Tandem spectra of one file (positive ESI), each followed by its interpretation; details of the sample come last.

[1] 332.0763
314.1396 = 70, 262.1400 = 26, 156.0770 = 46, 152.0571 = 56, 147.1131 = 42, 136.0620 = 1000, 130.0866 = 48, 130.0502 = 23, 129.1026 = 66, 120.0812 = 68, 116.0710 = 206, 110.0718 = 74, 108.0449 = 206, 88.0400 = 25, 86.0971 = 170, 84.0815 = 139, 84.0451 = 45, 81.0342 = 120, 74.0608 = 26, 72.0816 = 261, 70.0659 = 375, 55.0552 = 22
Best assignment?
[M+H]+ of C10H14N5O6P, probably Deoxyadenosine monophosphate, Nc1ncnc2c1ncn2C1CC(O)C(COP(=O)(O)O)O1. A better scan would help confirm this. (p = 0.74). Observed at 7.9 min.
Peak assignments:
- 156.0770 C6H10N3O2+
- 152.0571 C5H6N5O+
- 130.0866 C6H12NO2+
- 129.1026 C6H13N2O+
- 120.0812 C8H10N+
- 116.0710 C5H10NO2+
- 110.0718 C5H8N3+
- 108.0449 C6H6NO+
- 86.0971 C5H12N+
- 84.0815 C5H10N+
- 84.0451 C4H6NO+
- 81.0342 C5H5O+
- 72.0816 C4H10N+
- 70.0659 C4H8N+
Ranked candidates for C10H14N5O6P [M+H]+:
- Deoxyadenosine monophosphate, Nc1ncnc2c1ncn2C1CC(O)C(COP(=O)(O)O)O1 74%
- other 26%

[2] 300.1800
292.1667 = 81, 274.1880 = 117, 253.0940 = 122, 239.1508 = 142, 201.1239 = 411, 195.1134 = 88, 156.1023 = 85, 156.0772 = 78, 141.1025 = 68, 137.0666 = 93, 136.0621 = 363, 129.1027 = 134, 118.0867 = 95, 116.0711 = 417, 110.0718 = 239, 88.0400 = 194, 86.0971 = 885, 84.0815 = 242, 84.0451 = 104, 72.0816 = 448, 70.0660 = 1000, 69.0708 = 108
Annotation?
Fragments with one fitting formula: 118.0867 C5H12NO2+, 116.0711 C5H10NO2+, 110.0718 C5H8N3+, 88.0400 C3H6NO2+, 86.0971 C5H12N+, 84.0815 C5H10N+, 84.0451 C4H6NO+, 72.0816 C4H10N+, 70.0660 C4H8N+, 69.0708 C5H9+. Often a marker: 110.0718 (histidine immonium), 86.0971 (leucine or isoleucine immonium), 84.0815 (lysine or pipecolate immonium); isomers are possible. Candidate ion formulas, none certain: C15H26NO5+ 0.26. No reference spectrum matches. Observed at 7.9 min.

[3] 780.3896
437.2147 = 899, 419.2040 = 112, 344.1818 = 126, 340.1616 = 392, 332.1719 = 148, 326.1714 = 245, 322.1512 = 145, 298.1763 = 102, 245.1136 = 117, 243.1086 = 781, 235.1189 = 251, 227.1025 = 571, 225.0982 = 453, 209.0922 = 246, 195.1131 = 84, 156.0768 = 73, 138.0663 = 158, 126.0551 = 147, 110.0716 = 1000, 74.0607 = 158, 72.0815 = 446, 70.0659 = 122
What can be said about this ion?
Best ion formula, uncertain: C34H54N9O12+. (p = 0.69). Observed at 7.9 min.
Peak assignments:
- 209.0922 C10H13N2O3+
- 195.1131 C10H15N2O2+
- 156.0768 C6H10N3O2+
- 138.0663 C6H8N3O+
- 126.0551 C6H8NO2+
- 110.0716 C5H8N3+
- 74.0607 C3H8NO+
- 72.0815 C4H10N+
- 70.0659 C4H8N+
Ranked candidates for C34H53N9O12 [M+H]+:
- CC(=O)NC(C(=O)NC(C(=O)NC(C(=O)N1CCCC1C(=O)N1CCCC1C(=O)NC(Cc1cnc[nH]1)C(=O)NC(CO)C(=O)O)C(C)C)C(C)O)C(C)O (in silico) 16%
- other 84%

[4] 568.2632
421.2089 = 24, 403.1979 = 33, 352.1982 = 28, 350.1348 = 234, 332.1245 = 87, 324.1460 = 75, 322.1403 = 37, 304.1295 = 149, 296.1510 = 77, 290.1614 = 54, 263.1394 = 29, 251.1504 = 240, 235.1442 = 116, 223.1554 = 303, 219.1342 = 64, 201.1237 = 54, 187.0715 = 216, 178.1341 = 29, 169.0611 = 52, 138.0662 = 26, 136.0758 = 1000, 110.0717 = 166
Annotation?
Ion C25H38N5O10+, likely [M+H]+ of C25H37N5O10; structure open. (p = 0.88). Observed at 7.9 min.
Peak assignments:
- 350.1348 C16H20N3O6+
- 332.1245 C16H18N3O5+
- 324.1460 C16H22NO6+
- 304.1295 C15H18N3O4+
- 219.1342 C9H19N2O4+
- 201.1237 C9H17N2O3+
- 187.0715 C7H11N2O4+
- 169.0611 C7H9N2O3+
- 136.0758 C8H10NO+
- 110.0717 C5H8N3+
Ranked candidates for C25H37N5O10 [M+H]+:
- CC(C)C(NC(=O)C(Cc1ccc(O)cc1)NC(=O)CNC(=O)C(N)CCC(=O)O)C(=O)NC(C(=O)O)C(C)O (in silico) 13%
- other 87%

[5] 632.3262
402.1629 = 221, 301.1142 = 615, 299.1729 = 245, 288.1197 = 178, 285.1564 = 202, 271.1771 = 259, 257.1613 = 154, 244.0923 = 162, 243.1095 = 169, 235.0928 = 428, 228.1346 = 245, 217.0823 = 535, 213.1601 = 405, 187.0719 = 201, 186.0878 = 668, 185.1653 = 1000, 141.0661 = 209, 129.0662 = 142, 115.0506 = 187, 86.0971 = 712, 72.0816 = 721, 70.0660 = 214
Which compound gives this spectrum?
Fragments with one fitting formula: 141.0661 C6H9N2O2+, 129.0662 C5H9N2O2+, 115.0506 C4H7N2O2+, 86.0971 C5H12N+, 72.0816 C4H10N+, 70.0660 C4H8N+. Often a marker: 86.0971 (leucine or isoleucine immonium), 70.0660 (proline immonium); isomers are possible. No formula scored well. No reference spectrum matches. Observed at 7.9 min.

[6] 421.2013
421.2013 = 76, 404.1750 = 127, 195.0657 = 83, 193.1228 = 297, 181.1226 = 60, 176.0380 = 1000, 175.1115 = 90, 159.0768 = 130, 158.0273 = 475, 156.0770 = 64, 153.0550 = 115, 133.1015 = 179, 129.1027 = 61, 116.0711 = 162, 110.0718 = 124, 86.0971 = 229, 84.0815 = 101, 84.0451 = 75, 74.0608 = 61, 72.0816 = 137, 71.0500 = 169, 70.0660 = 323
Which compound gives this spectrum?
Losses from the precursor: NH3 to 404.1750. Fragments with one fitting formula: 159.0768 C6H11N2O3+, 156.0770 C6H10N3O2+, 133.1015 C10H13+, 116.0711 C5H10NO2+, 110.0718 C5H8N3+, 86.0971 C5H12N+, 84.0815 C5H10N+, 84.0451 C4H6NO+, 74.0608 C3H8NO+, 72.0816 C4H10N+, 71.0500 C4H7O+, 70.0660 C4H8N+. Often a marker: 86.0971 (leucine or isoleucine immonium), 70.0660 (proline immonium); isomers are possible. Candidate ion formulas, none certain: C19H29N6O3S+ 0.22. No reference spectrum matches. Observed at 8.0 min.

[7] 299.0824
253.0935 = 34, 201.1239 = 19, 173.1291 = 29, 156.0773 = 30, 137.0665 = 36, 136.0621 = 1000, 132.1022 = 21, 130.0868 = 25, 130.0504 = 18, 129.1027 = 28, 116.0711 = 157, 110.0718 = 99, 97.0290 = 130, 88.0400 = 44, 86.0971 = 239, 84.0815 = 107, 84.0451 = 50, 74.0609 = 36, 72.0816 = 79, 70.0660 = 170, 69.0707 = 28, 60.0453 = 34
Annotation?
Fragments with one fitting formula: 116.0711 C5H10NO2+, 110.0718 C5H8N3+, 97.0290 C5H5O2+, 86.0971 C5H12N+, 84.0815 C5H10N+, 72.0816 C4H10N+, 70.0660 C4H8N+. Often a marker: 86.0971 (leucine or isoleucine immonium), 70.0660 (proline immonium); isomers are possible. No formula scored well. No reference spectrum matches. Observed at 8.0 min.

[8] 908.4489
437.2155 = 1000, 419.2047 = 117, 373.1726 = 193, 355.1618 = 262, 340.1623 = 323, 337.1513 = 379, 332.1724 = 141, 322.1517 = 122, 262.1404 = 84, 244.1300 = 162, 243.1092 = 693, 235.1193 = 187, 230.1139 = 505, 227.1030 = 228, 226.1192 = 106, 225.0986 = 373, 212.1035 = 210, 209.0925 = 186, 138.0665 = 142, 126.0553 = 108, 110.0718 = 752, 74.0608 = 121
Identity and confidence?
Fragments with one fitting formula: 138.0665 C6H8N3O+, 110.0718 C5H8N3+, 74.0608 C3H8NO+. Often a marker: 110.0718 (histidine immonium); isomers are possible. No formula scored well. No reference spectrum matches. Observed at 8.0 min.

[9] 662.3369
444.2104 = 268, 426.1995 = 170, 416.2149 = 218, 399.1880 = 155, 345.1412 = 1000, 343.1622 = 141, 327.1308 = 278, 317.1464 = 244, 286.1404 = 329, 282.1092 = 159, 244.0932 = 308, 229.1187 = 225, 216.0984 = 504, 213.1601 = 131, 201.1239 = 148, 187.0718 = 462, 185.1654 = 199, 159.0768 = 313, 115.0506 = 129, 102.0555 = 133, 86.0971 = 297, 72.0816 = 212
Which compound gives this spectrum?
Best ion formula, uncertain: C27H48N7O12+. (p = 0.56). Observed at 8.0 min.
Peak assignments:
- 286.1404 C12H20N3O5+
- 282.1092 C12H16N3O5+
- 244.0932 C9H14N3O5+
- 229.1187 C10H17N2O4+
- 216.0984 C8H14N3O4+
- 213.1601 C11H21N2O2+
- 201.1239 C9H17N2O3+
- 187.0718 C7H11N2O4+
- 185.1654 C10H21N2O+
- 159.0768 C6H11N2O3+
- 115.0506 C4H7N2O2+
- 102.0555 C4H8NO2+
- 86.0971 C5H12N+
- 72.0816 C4H10N+

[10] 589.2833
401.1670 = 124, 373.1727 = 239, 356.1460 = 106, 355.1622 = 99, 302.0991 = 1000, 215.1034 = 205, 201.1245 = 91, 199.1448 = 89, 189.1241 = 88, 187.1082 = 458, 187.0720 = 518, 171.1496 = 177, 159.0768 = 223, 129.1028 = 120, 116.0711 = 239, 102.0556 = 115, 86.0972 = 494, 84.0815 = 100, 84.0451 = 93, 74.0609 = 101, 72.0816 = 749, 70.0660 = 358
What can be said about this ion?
Fragments with one fitting formula: 159.0768 C6H11N2O3+, 116.0711 C5H10NO2+, 102.0556 C4H8NO2+, 86.0972 C5H12N+, 84.0815 C5H10N+, 84.0451 C4H6NO+, 74.0609 C3H8NO+, 72.0816 C4H10N+, 70.0660 C4H8N+. Often a marker: 86.0972 (leucine or isoleucine immonium), 70.0660 (proline immonium); isomers are possible. No formula scored well. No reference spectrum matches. Observed at 8.0 min.

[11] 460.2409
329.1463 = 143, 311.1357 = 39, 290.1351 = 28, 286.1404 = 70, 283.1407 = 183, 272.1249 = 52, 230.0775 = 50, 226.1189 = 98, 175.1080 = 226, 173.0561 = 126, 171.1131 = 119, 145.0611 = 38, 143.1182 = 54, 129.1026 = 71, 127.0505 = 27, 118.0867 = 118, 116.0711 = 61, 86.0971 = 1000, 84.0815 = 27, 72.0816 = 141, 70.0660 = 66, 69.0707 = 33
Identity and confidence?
Best ion formula, uncertain: C19H34N5O8+. This spectrum alone may not be enough to confirm it. (p = 0.69). Observed at 8.0 min.
Peak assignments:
- 329.1463 C13H21N4O6+
- 286.1404 C12H20N3O5+
- 272.1249 C11H18N3O5+
- 230.0775 C8H12N3O5+
- 226.1189 C10H16N3O3+
- 175.1080 C7H15N2O3+
- 173.0561 C6H9N2O4+
- 171.1131 C8H15N2O2+
- 143.1182 C7H15N2O+
- 129.1026 C6H13N2O+
- 118.0867 C5H12NO2+
- 116.0711 C5H10NO2+
- 86.0971 C5H12N+
- 72.0816 C4H10N+
- 70.0660 C4H8N+

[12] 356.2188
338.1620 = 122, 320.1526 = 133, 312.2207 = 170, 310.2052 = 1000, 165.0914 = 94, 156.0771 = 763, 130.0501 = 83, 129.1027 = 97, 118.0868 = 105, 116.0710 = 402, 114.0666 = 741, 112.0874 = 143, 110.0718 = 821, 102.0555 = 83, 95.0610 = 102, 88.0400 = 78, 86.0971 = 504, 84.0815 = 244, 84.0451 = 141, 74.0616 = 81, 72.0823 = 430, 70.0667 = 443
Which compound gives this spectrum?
Fragments with one fitting formula: 156.0771 C6H10N3O2+, 130.0501 C5H8NO3+, 118.0868 C5H12NO2+, 116.0710 C5H10NO2+, 114.0666 C4H8N3O+, 112.0874 C5H10N3+, 110.0718 C5H8N3+, 102.0555 C4H8NO2+, 95.0610 C5H7N2+, 88.0400 C3H6NO2+, 86.0971 C5H12N+, 84.0815 C5H10N+, 84.0451 C4H6NO+. Often a marker: 110.0718 (histidine immonium), 86.0971 (leucine or isoleucine immonium), 84.0815 (lysine or pipecolate immonium); isomers are possible. No formula scored well. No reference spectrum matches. Observed at 8.0 min.

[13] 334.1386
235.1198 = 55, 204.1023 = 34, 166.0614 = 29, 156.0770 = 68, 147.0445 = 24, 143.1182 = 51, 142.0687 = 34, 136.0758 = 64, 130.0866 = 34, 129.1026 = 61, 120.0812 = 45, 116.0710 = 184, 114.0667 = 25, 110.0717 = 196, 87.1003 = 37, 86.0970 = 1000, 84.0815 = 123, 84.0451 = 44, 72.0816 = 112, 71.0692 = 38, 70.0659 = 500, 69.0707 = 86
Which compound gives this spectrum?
Fragments with one fitting formula: 156.0770 C6H10N3O2+, 116.0710 C5H10NO2+, 110.0717 C5H8N3+, 86.0970 C5H12N+, 84.0815 C5H10N+, 72.0816 C4H10N+, 70.0659 C4H8N+, 69.0707 C5H9+. Often a marker: 110.0717 (histidine immonium), 86.0970 (leucine or isoleucine immonium), 70.0659 (proline immonium); isomers are possible. No formula scored well. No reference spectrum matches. Observed at 8.0 min.

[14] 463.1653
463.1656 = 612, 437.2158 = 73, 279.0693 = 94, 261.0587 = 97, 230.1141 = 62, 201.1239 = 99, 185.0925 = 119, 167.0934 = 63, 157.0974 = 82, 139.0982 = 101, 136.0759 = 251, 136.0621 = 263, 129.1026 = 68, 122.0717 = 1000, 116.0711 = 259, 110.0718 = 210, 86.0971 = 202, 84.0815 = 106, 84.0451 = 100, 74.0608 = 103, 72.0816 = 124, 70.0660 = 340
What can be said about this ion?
Fragments with one fitting formula: 139.0982 C6H11N4+, 122.0717 C6H8N3+, 116.0711 C5H10NO2+, 110.0718 C5H8N3+, 86.0971 C5H12N+, 84.0815 C5H10N+, 84.0451 C4H6NO+, 74.0608 C3H8NO+, 72.0816 C4H10N+, 70.0660 C4H8N+. Often a marker: 110.0718 (histidine immonium), 86.0971 (leucine or isoleucine immonium), 70.0660 (proline immonium); isomers are possible. Candidate ion formulas, none certain: C21H27N4O6S+ 0.18. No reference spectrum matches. Observed at 8.0 min.

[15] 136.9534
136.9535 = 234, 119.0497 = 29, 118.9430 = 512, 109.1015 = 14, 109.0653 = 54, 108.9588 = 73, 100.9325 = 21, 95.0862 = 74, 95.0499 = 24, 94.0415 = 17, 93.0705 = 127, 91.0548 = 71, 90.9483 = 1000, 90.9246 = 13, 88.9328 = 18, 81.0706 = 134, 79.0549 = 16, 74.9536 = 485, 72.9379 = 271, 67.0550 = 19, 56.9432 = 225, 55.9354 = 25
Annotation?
Likely inorganic or metal-containing ion. (p = 0.80). Observed at 8.0 min.

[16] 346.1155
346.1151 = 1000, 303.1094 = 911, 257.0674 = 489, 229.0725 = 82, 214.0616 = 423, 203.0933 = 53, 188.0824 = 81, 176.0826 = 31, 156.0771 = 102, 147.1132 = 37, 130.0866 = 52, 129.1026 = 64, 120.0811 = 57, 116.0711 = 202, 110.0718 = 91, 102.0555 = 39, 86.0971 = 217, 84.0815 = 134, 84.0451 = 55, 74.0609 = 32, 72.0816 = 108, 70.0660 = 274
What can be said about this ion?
Losses from the precursor: HNCO to 303.1094. Fragments with one fitting formula: 156.0771 C6H10N3O2+, 120.0811 C8H10N+, 116.0711 C5H10NO2+, 110.0718 C5H8N3+, 86.0971 C5H12N+, 84.0815 C5H10N+, 84.0451 C4H6NO+, 72.0816 C4H10N+, 70.0660 C4H8N+. Often a marker: 86.0971 (leucine or isoleucine immonium), 70.0660 (proline immonium); isomers are possible. Candidate ion formulas, none certain: C15H16N5O5+ 0.24. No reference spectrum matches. Observed at 8.0 min.

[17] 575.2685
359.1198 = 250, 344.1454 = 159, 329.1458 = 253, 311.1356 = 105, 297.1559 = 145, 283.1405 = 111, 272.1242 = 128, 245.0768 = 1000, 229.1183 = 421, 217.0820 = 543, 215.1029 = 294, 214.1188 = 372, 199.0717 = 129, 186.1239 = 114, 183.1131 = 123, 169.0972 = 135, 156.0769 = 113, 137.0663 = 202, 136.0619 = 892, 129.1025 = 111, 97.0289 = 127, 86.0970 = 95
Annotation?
Best ion formula, uncertain: C23H39N6O11+. (p = 0.63). Observed at 8.0 min.
Peak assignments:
- 359.1198 C13H19N4O8+
- 217.0820 C8H13N2O5+
- 215.1029 C9H15N2O4+
- 214.1188 C9H16N3O3+
- 199.0717 C8H11N2O4+
- 186.1239 C8H16N3O2+
- 183.1131 C9H15N2O2+
- 169.0972 C8H13N2O2+
- 156.0769 C6H10N3O2+
- 129.1025 C6H13N2O+
- 97.0289 C5H5O2+
- 86.0970 C5H12N+

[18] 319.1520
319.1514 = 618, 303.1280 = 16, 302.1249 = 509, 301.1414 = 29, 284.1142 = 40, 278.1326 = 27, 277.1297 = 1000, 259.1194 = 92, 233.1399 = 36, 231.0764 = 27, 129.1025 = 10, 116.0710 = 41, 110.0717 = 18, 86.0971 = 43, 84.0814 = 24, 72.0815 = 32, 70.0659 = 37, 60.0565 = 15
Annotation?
Best ion formula, uncertain: C14H19N6O3+. (p = 0.77). Observed at 8.1 min.
Peak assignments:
- 319.1514 C14H19N6O3+ precursor
- 302.1249 C14H16N5O3+
- 284.1142 C14H14N5O2+
- 277.1297 C13H17N4O3+
- 259.1194 C13H15N4O2+
- 116.0710 C5H10NO2+
- 86.0971 C5H12N+

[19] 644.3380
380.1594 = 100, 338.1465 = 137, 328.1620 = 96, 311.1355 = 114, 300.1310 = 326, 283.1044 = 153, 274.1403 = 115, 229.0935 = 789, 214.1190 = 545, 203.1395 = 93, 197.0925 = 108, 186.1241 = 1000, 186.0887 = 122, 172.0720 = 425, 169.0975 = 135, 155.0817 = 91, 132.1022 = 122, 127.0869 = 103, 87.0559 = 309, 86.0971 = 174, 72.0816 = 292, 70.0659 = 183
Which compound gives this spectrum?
Ion C26H46N9O10+, likely [M+H]+ of C26H45N9O10; structure open. Likely class: Carboxylic acids and derivatives. (p = 0.87). Observed at 8.1 min.
Peak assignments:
- 380.1594 C16H22N5O6+
- 274.1403 C11H20N3O5+
- 214.1190 C9H16N3O3+
- 203.1395 C9H19N2O3+
- 197.0925 C9H13N2O3+
- 186.1241 C8H16N3O2+
- 186.0887 C7H12N3O3+
- 172.0720 C6H10N3O3+
- 169.0975 C8H13N2O2+
- 155.0817 C7H11N2O2+
- 132.1022 C6H14NO2+
- 127.0869 C6H11N2O+
- 87.0559 C3H7N2O+
- 86.0971 C5H12N+
- 72.0816 C4H10N+
- 70.0659 C4H8N+

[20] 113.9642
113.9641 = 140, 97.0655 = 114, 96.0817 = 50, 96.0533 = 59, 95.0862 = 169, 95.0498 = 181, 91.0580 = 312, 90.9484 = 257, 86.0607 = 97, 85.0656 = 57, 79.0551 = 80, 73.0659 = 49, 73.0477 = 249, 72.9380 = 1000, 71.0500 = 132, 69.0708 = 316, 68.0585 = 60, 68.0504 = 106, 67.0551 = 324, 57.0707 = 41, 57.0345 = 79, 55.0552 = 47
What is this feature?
Probably not a sample metabolite as such: iron adduct ion, FeC2H4NO+. A better scan would help confirm this. (p = 0.95). Observed at 8.1 min.

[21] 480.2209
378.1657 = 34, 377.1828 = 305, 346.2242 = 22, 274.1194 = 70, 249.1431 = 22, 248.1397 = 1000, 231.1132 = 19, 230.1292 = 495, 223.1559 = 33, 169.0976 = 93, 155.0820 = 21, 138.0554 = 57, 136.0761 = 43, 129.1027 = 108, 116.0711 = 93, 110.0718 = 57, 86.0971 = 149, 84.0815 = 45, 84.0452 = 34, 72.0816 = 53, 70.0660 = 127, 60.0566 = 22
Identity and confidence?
Fragments with one fitting formula: 116.0711 C5H10NO2+, 110.0718 C5H8N3+, 86.0971 C5H12N+, 72.0816 C4H10N+, 70.0660 C4H8N+. No formula scored well. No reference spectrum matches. Observed at 8.1 min.

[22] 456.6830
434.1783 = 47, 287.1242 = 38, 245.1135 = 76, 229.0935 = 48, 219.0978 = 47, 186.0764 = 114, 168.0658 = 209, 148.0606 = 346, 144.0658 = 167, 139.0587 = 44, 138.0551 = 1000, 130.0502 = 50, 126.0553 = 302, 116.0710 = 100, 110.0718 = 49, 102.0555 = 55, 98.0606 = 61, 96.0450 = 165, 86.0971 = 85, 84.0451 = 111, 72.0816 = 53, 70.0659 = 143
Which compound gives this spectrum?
Fragments with one fitting formula: 144.0658 C6H10NO3+, 116.0710 C5H10NO2+, 102.0555 C4H8NO2+, 98.0606 C5H8NO+, 96.0450 C5H6NO+, 86.0971 C5H12N+, 84.0451 C4H6NO+, 72.0816 C4H10N+, 70.0659 C4H8N+. No formula scored well. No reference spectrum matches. Observed at 8.1 min.

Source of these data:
Source: Mus musculus
Mass spectrometer: Q-Exactive
Preparation in this study: Fecal samples; nanoLC (EASY nLC-1000) with C18 pre-column and 15 cm self-packed column, 0.1% formic acid/80% acetonitrile gradient; Q-Exactive, data-dependent Top 10, HCD NCE 30.
Study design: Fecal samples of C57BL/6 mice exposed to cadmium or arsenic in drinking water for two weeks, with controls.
Medium: drinking water
Strain: C57BL/6
Method: nanoLC Q-Exactive positive DDA
Material: feces
Time: 2 weeks exposure
Data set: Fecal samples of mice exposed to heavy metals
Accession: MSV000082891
